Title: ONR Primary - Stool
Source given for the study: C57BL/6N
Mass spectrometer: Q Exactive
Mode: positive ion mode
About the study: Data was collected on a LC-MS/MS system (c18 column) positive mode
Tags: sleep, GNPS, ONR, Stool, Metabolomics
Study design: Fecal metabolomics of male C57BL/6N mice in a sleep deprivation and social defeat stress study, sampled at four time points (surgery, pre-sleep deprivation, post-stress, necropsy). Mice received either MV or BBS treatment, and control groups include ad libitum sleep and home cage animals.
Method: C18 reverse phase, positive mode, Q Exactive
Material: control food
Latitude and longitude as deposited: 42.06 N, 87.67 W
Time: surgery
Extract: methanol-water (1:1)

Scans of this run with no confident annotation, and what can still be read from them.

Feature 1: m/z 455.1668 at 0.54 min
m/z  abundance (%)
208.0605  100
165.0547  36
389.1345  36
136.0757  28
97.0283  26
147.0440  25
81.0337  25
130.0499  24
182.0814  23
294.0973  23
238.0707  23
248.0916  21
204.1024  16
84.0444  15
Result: Tentative composition C20H27N2O10+. Another ion of the same compound would help confirm this. Estimated probability 0.59.
Peak assignments: 389.1345 C19H21N2O7+ (loss of CH6O3) | 294.0973 C14H16NO6+ | 248.0916 C13H14NO4+ | 238.0707 C11H12NO5+ | 208.0605 C10H10NO4+ | 204.1024 C12H14NO2+ | 182.0814 C9H12NO3+ | 165.0547 C9H9O3+ | 147.0440 C9H7O2+ | 136.0757 C8H10NO+ | 130.0499 C5H8NO3+ | 97.0283 C5H5O2+ | 84.0444 C4H6NO+ | 81.0337 C5H5O+

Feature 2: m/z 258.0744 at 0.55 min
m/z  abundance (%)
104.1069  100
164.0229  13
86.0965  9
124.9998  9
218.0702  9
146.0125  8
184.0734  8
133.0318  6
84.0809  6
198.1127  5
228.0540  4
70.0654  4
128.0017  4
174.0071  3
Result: Tentative composition C12H13NNaO4+. Another ion of the same compound would help confirm this. Much of the strong signal is not assigned to this ion.

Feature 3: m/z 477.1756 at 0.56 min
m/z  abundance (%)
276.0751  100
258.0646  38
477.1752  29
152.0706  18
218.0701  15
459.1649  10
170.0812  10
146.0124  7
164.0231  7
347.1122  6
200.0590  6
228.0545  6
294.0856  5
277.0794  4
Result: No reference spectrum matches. No formula scored well. Precursor loses H2O to 459.1649. Small ions: 170.0812 C8H12NO3+, 152.0706 C8H10NO2+.

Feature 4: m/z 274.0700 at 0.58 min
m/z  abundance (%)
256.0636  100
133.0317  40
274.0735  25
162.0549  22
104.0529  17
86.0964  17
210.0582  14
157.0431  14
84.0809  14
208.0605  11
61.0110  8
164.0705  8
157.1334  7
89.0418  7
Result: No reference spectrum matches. No formula scored well. Small ions: 86.0964 C5H12N+, 84.0809 C5H10N+. Often a marker: 86.0964 (leucine or isoleucine immonium); isomers are possible.

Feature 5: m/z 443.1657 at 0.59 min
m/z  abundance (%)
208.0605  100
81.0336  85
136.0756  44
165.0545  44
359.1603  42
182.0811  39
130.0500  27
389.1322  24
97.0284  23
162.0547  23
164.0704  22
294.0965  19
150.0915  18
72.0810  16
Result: Tentative composition C19H27N2O10+. Estimated probability 0.78.
Peak assignments: 389.1322 C16H23NO10+• | 294.0965 C14H16NO6+ | 208.0605 C10H10NO4+ | 182.0811 C9H12NO3+ | 165.0545 C9H9O3+ | 164.0704 C9H10NO2+ | 162.0547 C9H8NO2+ | 150.0915 C9H12NO+ | 136.0756 C8H10NO+ | 130.0500 C5H8NO3+ | 97.0284 C5H5O2+ | 81.0336 C5H5O+ | 72.0810 C4H10N+

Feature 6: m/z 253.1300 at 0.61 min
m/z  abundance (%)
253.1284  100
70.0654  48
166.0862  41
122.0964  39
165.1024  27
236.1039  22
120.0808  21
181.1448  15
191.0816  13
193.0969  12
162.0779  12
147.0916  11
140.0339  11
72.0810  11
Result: C11H17N4O3+; most likely C11H16N4O3 as [M+H]+. No structure assigned. Estimated probability 0.74.
Peak assignments: 253.1284 C11H17N4O3+ (precursor) | 236.1039 C11H14N3O3+ (loss of NH3) | 193.0969 C10H13N2O2+ (loss of CH4N2O) | 191.0816 C10H11N2O2+ (loss of CH6N2O) | 181.1448 C9H17N4+ (loss of C2O3) | 166.0862 C9H12NO2+ (loss of C2H5N3O) | 165.1024 C9H13N2O+ (loss of C2H4N2O2) | 162.0779 C9H10N2O+• | 147.0916 C9H11N2+ | 140.0339 C6H6NO3+ | 122.0964 C8H12N+ | 120.0808 C8H10N+ | 72.0810 C4H10N+ | 70.0654 C4H8N+

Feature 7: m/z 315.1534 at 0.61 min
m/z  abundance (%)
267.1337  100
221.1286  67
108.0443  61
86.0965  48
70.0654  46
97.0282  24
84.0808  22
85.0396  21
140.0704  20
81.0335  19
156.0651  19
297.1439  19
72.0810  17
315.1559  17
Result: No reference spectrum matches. Ranked ion formulas (unconfirmed): C14H23N2O6+ (96% of fragment height). Top candidate: [M+H]+ of C14H22N2O6. If C14H23N2O6+: fragments: 297.1439 C14H21N2O5+, 267.1337 C13H19N2O4+, 221.1286 C12H17N2O2+, 156.0651 C7H10NO3+, 140.0704 C7H10NO2+, 108.0443 C6H6NO+, 97.0282 C5H5O2+, 86.0965 C5H12N+, 85.0396 C3H5N2O+, 84.0808 C5H10N+, 81.0335 C5H5O+, 72.0810 C4H10N+, 70.0654 C4H8N+. Precursor loses H2O to 297.1439.

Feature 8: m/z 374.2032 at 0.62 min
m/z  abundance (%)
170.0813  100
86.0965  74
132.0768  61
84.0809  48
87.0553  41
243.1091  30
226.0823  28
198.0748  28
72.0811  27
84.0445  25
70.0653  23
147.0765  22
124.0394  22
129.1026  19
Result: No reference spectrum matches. Ranked ion formulas (unconfirmed): C15H28N5O6+ (89% of fragment height). Small ions: 170.0813 C8H12NO3+, 147.0765 C5H11N2O3+, 129.1026 C6H13N2O+, 124.0394 C6H6NO2+, 87.0553 C3H7N2O+, 86.0965 C5H12N+, 84.0809 C5H10N+, 84.0445 C4H6NO+, 72.0811 C4H10N+, 70.0653 C4H8N+. Often a marker: 84.0809 (lysine or pipecolate immonium), 84.0445 (glutamate or glutamine fragment), 70.0653 (proline immonium); isomers are possible.
